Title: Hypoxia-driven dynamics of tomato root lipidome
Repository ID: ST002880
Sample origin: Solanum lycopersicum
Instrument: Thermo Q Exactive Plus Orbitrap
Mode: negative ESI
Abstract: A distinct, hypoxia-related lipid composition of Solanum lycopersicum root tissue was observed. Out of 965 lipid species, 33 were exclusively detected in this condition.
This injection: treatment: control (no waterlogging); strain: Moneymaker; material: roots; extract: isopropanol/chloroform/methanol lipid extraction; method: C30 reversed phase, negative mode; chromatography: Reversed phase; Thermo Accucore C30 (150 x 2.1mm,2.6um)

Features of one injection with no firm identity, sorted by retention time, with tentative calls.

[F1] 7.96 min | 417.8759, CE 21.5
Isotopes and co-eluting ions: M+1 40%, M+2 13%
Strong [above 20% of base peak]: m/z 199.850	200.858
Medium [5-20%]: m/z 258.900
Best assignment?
Likely inorganic or metal-containing ion.

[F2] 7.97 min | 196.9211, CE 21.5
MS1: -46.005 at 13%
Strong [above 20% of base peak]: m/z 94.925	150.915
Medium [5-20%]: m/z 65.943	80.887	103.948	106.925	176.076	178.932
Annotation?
Likely inorganic or metal-containing ion. This scan alone may not settle the call.

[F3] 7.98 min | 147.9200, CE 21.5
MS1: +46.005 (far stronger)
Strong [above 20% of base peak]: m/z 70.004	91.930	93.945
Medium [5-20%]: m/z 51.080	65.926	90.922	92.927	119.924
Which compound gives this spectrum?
Likely inorganic or metal-containing ion.

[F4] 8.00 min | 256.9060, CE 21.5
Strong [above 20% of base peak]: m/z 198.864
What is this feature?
Likely inorganic or metal-containing ion. This scan alone may not settle the call.

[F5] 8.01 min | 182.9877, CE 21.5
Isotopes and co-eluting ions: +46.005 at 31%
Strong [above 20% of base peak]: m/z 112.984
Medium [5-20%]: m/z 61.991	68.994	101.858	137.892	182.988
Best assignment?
Likely inorganic or metal-containing ion.

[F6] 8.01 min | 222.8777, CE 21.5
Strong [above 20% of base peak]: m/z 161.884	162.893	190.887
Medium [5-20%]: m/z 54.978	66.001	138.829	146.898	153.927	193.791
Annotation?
Likely inorganic or metal-containing ion.

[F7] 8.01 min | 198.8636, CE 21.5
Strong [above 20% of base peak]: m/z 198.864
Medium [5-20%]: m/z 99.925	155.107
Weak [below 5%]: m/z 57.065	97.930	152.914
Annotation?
Likely inorganic or metal-containing ion.

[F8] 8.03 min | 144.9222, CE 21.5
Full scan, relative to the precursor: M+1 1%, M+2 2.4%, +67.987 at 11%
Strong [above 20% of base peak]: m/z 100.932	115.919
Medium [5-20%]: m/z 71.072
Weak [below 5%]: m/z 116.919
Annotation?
Likely inorganic or metal-containing ion.

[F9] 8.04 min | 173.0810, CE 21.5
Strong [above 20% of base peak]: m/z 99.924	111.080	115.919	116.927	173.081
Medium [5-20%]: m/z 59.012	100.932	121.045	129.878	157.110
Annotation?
Likely inorganic or metal-containing ion.

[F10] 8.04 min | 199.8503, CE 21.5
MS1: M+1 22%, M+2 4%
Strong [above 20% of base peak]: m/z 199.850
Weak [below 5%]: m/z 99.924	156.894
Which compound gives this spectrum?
Likely inorganic or metal-containing ion. This scan alone may not settle the call.

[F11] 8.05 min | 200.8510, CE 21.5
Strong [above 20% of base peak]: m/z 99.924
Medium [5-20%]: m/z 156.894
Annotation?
Likely inorganic or metal-containing ion. This scan alone may not settle the call. The spectrum may be mixed.

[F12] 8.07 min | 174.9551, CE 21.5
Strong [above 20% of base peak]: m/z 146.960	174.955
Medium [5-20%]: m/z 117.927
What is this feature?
Likely inorganic or metal-containing ion.

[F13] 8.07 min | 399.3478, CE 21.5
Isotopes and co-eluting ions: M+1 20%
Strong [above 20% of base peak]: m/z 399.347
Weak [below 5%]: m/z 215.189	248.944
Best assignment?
Best ion formula, uncertain: C24H47O4-. This scan alone may not settle the call.

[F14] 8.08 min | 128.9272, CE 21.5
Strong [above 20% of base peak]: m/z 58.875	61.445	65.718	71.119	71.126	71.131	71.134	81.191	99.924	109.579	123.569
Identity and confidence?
Likely inorganic or metal-containing ion. This scan alone may not settle the call. The spectrum may be mixed.

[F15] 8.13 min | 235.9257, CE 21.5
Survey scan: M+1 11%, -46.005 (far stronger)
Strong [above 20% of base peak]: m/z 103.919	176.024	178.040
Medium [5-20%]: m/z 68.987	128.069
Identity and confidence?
Likely inorganic or metal-containing ion. This scan alone may not settle the call.

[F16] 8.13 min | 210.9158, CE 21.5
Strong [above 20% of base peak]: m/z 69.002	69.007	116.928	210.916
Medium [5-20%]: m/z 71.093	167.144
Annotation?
Likely inorganic or metal-containing ion. This scan alone may not settle the call.

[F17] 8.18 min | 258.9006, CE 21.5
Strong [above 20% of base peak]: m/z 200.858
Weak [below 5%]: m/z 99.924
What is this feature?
Likely inorganic or metal-containing ion. This scan alone may not settle the call.

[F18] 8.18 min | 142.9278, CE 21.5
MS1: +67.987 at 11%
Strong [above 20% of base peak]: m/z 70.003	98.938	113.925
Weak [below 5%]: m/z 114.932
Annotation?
Likely inorganic or metal-containing ion. This scan alone may not settle the call.

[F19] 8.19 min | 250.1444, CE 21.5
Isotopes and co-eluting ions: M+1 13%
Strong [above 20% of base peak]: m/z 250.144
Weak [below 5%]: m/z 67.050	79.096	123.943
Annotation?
Likely inorganic or metal-containing ion. This scan alone may not settle the call.

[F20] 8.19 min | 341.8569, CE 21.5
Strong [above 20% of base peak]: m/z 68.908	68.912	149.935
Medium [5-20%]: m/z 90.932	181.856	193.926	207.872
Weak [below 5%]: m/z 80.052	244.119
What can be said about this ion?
Likely inorganic or metal-containing ion.

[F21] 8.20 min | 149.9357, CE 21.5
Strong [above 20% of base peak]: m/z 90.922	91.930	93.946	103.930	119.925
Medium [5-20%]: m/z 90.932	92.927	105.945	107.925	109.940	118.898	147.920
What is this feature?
Likely inorganic or metal-containing ion.

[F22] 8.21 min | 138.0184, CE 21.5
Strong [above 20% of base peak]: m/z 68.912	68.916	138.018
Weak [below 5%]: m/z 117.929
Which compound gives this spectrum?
Likely inorganic or metal-containing ion. This scan alone may not settle the call.
